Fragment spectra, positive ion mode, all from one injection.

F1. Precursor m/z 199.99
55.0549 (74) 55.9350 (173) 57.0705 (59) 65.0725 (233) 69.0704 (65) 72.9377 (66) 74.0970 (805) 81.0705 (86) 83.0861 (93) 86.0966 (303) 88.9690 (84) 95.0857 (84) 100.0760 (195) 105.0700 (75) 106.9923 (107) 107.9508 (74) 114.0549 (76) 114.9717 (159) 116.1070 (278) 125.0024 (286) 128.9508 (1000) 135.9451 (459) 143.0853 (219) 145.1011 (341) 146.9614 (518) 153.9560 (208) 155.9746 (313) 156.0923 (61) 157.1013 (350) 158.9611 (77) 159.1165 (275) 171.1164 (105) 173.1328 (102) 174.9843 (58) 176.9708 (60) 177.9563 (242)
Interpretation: Likely iron adduct ion: FeC4H13O3Cl+. (p = 0.94). Observed at 188 s.

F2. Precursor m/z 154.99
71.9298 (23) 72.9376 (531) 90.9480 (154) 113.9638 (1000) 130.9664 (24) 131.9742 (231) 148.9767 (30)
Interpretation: Reads as inorganic or metal-containing ion. (p = 0.80). Observed at 188 s.

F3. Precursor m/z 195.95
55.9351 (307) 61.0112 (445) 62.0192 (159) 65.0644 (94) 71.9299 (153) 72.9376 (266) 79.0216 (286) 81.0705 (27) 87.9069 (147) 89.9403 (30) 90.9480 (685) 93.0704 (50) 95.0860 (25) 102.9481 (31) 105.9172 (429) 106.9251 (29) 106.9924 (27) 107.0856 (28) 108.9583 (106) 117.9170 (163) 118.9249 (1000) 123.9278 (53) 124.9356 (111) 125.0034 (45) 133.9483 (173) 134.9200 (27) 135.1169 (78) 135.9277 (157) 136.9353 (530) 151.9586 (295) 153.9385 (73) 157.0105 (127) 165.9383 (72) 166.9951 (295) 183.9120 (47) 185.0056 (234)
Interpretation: Reads as inorganic or metal-containing ion. (p = 0.80). Observed at 188 s.

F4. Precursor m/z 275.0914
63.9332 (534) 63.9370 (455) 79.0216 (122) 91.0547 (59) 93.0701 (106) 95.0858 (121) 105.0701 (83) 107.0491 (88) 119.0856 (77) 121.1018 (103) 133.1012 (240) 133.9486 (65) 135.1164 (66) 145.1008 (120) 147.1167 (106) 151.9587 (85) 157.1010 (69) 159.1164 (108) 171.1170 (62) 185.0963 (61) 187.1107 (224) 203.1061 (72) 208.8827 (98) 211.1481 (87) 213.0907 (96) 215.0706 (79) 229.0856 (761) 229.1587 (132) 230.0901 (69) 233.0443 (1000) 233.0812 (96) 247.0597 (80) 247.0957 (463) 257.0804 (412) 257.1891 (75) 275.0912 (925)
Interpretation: By mass alone: 171.1170 C13H15+, 157.1010 C12H13+, 119.0856 C9H11+, 105.0701 C8H9+, 95.0858 C7H11+, 93.0701 C7H9+, 91.0547 C7H7+. Observed at 189 s.

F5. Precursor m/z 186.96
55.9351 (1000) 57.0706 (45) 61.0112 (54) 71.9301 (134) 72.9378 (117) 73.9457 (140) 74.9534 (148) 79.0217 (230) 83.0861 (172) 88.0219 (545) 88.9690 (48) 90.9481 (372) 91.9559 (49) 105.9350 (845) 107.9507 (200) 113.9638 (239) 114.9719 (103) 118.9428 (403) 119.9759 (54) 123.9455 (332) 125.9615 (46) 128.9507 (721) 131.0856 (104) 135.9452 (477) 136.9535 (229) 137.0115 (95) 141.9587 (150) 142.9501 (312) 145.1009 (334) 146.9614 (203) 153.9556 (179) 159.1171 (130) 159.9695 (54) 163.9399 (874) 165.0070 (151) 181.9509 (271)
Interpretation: Reads as inorganic or metal-containing ion. (p = 0.80). Observed at 189 s.

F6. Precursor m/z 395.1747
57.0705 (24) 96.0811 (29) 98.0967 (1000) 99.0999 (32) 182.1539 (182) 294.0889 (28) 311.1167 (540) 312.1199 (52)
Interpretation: By mass alone: 98.0967 C6H12N+. Observed at 190 s.

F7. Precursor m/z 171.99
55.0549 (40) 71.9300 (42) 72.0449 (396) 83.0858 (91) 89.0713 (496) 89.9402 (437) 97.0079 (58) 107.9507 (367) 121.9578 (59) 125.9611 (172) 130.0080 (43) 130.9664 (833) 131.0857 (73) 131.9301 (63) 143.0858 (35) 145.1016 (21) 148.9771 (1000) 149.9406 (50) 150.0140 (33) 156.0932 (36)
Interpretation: Reads as inorganic or metal-containing ion. (p = 0.80). Observed at 191 s.

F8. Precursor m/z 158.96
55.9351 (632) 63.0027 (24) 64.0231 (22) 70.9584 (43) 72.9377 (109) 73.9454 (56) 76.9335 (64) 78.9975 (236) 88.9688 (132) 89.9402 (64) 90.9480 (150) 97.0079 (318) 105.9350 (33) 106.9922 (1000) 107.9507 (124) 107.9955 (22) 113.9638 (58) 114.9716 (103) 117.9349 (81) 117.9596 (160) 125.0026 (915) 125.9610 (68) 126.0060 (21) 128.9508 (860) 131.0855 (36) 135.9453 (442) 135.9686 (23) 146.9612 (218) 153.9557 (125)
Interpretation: Reads as inorganic or metal-containing ion. (p = 0.80). Observed at 191 s.

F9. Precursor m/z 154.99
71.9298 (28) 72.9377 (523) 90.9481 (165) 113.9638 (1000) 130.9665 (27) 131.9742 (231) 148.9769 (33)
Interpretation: Reads as inorganic or metal-containing ion. (p = 0.80). Observed at 192 s.

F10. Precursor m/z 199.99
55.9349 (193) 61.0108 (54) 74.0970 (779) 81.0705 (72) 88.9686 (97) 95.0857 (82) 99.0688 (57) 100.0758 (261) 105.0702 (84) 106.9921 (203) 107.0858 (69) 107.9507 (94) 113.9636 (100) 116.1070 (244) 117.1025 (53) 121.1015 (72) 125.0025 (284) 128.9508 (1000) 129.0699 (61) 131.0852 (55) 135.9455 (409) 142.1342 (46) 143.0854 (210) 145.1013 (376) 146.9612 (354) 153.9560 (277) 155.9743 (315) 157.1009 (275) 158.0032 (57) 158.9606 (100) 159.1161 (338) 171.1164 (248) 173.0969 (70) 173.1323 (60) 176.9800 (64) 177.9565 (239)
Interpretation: Likely iron adduct ion: FeC4H13O3Cl+. (p = 0.94). Observed at 193 s.

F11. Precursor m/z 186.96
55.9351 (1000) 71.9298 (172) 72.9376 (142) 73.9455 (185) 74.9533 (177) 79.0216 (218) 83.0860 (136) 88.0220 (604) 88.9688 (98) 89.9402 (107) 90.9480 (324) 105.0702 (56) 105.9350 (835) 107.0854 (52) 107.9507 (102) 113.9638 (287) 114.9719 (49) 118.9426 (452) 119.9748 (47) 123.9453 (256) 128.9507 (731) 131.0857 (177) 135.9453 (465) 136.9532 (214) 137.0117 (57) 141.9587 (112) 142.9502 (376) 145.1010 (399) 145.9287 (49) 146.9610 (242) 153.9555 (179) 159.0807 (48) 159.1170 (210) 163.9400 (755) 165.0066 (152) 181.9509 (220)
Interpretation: Reads as inorganic or metal-containing ion. (p = 0.80). Observed at 193 s.

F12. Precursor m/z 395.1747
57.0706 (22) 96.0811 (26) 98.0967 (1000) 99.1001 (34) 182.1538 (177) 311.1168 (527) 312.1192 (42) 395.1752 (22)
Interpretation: By mass alone: 98.0967 C6H12N+. Observed at 193 s.

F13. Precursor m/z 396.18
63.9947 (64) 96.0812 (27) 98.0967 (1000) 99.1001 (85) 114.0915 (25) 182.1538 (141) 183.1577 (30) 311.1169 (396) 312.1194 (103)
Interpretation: Best ion formula, uncertain: C18H27N4O4S+. What was isolated is the M+1 isotope of that ion. (p = 0.73). Observed at 194 s.

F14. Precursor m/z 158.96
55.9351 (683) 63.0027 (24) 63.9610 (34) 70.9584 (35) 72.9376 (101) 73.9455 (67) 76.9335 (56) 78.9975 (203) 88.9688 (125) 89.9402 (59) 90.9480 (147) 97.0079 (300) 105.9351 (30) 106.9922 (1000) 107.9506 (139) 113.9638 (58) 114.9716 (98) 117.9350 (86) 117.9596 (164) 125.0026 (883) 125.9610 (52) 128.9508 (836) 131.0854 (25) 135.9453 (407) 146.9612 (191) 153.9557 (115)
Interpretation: Reads as inorganic or metal-containing ion. (p = 0.80). Observed at 195 s.

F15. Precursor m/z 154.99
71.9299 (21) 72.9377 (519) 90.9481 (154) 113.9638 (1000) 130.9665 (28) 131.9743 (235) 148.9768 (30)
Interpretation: Reads as inorganic or metal-containing ion. (p = 0.80). Observed at 195 s.

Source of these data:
Organism or sample type: Euphorbiaceae
Mass spectrometer: Q-Exactive Plus
Preparation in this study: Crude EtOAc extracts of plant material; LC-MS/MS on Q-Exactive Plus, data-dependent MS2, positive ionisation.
Extract: ethyl acetate
Material: plant crude extract
Method: Q-Exactive Plus, ddMS2, positive mode
Setting: New Caledonia
Data set: New Caledonian Euphorbiaceae part2
Accession: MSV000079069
